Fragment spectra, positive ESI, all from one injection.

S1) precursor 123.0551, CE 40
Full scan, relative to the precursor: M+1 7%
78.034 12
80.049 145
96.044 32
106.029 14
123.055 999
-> Likely Nicotinamide, NC(=O)c1cccnc1 (C6H6N2O, [M+H]+). Likely class: Pyridines and derivatives. Confidence 0.71. Eluted at 160 s.
Peaks: 78.034 C5H4N+ | 80.049 C5H6N+ | 96.044 C5H6NO+ | 106.029 C6H4NO+ | 123.055 C6H7N2O+ (precursor)
Possible structures for C6H6N2O [M+H]+ (probability): 0.71 Nicotinamide, NC(=O)c1cccnc1 | 0.29 something else

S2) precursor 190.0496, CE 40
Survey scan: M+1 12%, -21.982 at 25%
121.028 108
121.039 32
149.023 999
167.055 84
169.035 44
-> Ion formula probably C10H8NO3+. Confidence 0.66. Eluted at 159 s.
Peaks: 121.028 C7H5O2+ | 149.023 C8H5O3+

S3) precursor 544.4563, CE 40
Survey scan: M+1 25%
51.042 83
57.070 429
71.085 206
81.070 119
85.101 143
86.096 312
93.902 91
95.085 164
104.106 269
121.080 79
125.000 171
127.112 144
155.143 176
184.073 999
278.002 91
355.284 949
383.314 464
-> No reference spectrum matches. Formula: undetermined. Small ions: 155.143 C10H19O+, 127.112 C8H15O+, 104.106 C5H14NO+, 95.085 C7H11+, 86.096 C5H12N+, 85.101 C6H13+, 81.070 C6H9+, 71.085 C5H11+, 57.070 C4H9+. Commonly read as 104.106 (choline), though other structures fit. Eluted at 158 s.

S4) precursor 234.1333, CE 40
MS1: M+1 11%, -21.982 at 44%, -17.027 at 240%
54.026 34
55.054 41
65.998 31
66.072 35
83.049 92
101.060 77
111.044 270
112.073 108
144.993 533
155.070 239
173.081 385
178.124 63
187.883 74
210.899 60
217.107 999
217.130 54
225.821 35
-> Likely Lactone G (AA-DEG), O=C1CCCCC(=O)OCCOCCO1 or a close isomer (C10H16O5, [M+NH4]+). Confidence 0.79. Eluted at 159 s.
Peaks: 55.054 C4H7+ | 83.049 C5H7O+ | 101.060 C5H9O2+ | 111.044 C6H7O2+ | 155.070 C8H11O3+ | 173.081 C8H13O4+ | 217.107 C10H17O5+
Possible structures for C10H16O5 [M+NH4]+ (probability): 0.41 Lactone G (AA-DEG), O=C1CCCCC(=O)OCCOCCO1 | 0.59 something else

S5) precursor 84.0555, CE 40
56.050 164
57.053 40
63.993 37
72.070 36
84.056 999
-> Ion C3H6N3+, likely [M+H]+ of C3H5N3; structure open. The spectrum may be mixed. Eluted at 160 s.

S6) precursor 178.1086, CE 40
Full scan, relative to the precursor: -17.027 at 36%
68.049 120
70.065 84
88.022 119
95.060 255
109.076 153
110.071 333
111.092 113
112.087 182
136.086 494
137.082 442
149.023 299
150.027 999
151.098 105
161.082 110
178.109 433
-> The ion is C8H12N5+. Another ion of the same compound would help confirm this. Confidence 0.98. Eluted at 158 s.
Peaks: 68.049 C4H6N+ | 70.065 C4H8N+ | 95.060 C5H7N2+ | 109.076 C6H9N2+ | 110.071 C5H8N3+ | 111.092 C6H11N2+ | 112.087 C5H10N3+ | 136.086 C7H10N3+ | 137.082 C6H9N4+ | 151.098 C7H11N4+ | 161.082 C8H9N4+ | 178.109 C8H12N5+ (precursor)

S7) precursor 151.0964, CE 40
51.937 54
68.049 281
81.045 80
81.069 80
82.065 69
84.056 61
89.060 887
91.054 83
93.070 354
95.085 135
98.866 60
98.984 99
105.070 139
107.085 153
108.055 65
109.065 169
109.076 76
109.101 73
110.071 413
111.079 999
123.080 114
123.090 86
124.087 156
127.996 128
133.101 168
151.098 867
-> The ion is C6H15O4+. A better scan would help confirm this. Much of the strong signal is not assigned to this ion. The spectrum may be mixed. Eluted at 158 s.

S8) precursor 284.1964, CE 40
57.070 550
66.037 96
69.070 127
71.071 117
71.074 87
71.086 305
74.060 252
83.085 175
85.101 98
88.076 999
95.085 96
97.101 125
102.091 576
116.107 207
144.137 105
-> Ion formula probably C14H26N3O3+. This spectrum alone may not be enough to confirm it. Confidence 0.82. The spectrum may be mixed. Eluted at 157 s.
Peaks: 57.070 C4H9+ | 69.070 C5H9+ | 71.086 C5H11+ | 74.060 C3H8NO+ | 83.085 C6H11+ | 85.101 C6H13+ | 88.076 C4H10NO+ | 95.085 C7H11+ | 97.101 C7H13+ | 102.091 C5H12NO+ | 116.107 C6H14NO+ | 144.137 C8H18NO+

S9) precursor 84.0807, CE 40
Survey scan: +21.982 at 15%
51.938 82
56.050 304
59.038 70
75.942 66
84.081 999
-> Ion C5H10N+, likely [M+H]+ of C5H9N; structure open. Confidence 0.78. Eluted at 159 s.
Peaks: 56.050 C3H6N+ | 84.081 C5H10N+ (precursor)
Possible structures for C5H9N [M+H]+ (probability): 0.34 Pentanenitrile, CCCCC#N | 0.06 2-Methylbutyronitrile, CCC(C)C#N | 0.04 1-methyl-1-azaspiro[2.2]pentane, CN1CC12CC2 | 0.56 something else

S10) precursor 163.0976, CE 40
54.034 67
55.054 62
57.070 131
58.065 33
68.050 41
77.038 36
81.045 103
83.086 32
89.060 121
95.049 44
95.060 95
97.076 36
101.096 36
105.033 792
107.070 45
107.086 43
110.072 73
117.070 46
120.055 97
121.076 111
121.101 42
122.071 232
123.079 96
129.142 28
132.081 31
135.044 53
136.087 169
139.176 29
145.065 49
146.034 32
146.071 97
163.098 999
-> Ion C8H11N4+, likely [M+H]+ of C8H10N4; structure open. Confidence 0.81. The spectrum may be mixed. Eluted at 160 s.
Peaks: 54.034 C3H4N+ | 55.054 C4H7+ | 57.070 C4H9+ | 58.065 C3H8N+ | 68.050 C4H6N+ | 77.038 C6H5+ | 81.045 C4H5N2+ | 95.060 C5H7N2+ | 97.076 C5H9N2+ | 110.072 C5H8N3+ | 120.055 C6H6N3+ | 121.076 C7H9N2+ | 122.071 C6H8N3+ | 123.079 C6H9N3+• | 136.087 C7H10N3+ | 146.071 C8H8N3+ | 163.098 C8H11N4+ (precursor)
Possible structures for C8H10N4 [M+H]+ (probability): 0.16 3-[2-cyanoethyl(cyanomethyl)amino]propanenitrile, N#CCCN(CC#N)CCC#N | 0.06 3-[2-(2-cyanoethylimino)ethylideneamino]propanenitrile, N#CCCN=CC=NCCC#N | 0.03 N#CCCNC(C#N)CCC#N (in silico) | 0.75 something else

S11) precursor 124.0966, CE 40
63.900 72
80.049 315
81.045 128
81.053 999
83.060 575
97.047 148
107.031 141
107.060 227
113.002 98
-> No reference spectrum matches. Formula: undetermined. The spectrum may be mixed. Eluted at 157 s.

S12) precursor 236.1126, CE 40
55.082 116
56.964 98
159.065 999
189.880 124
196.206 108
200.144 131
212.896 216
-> Likely triacetin, CC(=O)OCC(COC(C)=O)OC(C)=O (C9H14O6, [M+NH4]+). A better scan would help confirm this. Confidence 0.81. Eluted at 158 s.
Peaks: 159.065 C7H11O4+
Possible structures for C9H14O6 [M+NH4]+ (probability): 0.81 triacetin, CC(=O)OCC(COC(C)=O)OC(C)=O | 0.19 something else

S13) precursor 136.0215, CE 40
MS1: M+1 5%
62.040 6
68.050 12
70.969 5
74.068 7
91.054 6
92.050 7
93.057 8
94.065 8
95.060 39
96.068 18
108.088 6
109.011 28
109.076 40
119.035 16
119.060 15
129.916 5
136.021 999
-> Ion formula probably C7H6NS+. Eluted at 157 s.

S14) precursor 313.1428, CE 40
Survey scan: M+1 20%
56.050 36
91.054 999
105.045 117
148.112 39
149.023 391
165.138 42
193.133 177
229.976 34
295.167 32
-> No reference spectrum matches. Formula: undetermined. Small ions: 105.045 C6H5N2+, 91.054 C7H7+. Commonly read as 91.054 (benzyl or tropylium), though other structures fit. Eluted at 157 s.

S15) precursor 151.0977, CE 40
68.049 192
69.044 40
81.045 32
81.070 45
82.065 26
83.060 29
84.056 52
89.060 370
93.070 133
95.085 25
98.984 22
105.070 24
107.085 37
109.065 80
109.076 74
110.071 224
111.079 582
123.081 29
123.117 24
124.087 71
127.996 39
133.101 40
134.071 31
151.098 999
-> The ion is C7H11N4+. A better scan would help confirm this. Confidence 0.97. The spectrum may be mixed. Eluted at 158 s.
Peaks: 68.049 C4H6N+ | 69.044 C3H5N2+ | 81.045 C4H5N2+ | 82.065 C5H8N+ | 83.060 C4H7N2+ | 84.056 C3H6N3+ | 109.076 C6H9N2+ | 110.071 C5H8N3+ | 124.087 C6H10N3+ | 134.071 C7H8N3+ | 151.098 C7H11N4+ (precursor)

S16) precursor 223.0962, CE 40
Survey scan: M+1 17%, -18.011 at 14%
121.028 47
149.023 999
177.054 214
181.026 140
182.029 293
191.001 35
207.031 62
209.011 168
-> Likely Diethyl phthalate, CCOC(=O)c1ccccc1C(=O)OCC (C12H14O4, [M+H]+). Likely class: Benzene and substituted derivatives. Confidence 0.81. Eluted at 158 s.
Peaks: 121.028 C7H5O2+ | 149.023 C8H5O3+ | 177.054 C10H9O3+
Possible structures for C12H14O4 [M+H]+ (probability): 0.81 Diethyl phthalate, CCOC(=O)c1ccccc1C(=O)OCC | 0.06 3,3-diethoxy-2-benzofuran-1-one, CCOC1(OCC)OC(=O)c2ccccc21 | 0.13 something else

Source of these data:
MS platform: Thermo Q Exactive HF-X Orbitrap
Method: data-dependent MS/MS, positive mode
Run type: pooled QC
Sample: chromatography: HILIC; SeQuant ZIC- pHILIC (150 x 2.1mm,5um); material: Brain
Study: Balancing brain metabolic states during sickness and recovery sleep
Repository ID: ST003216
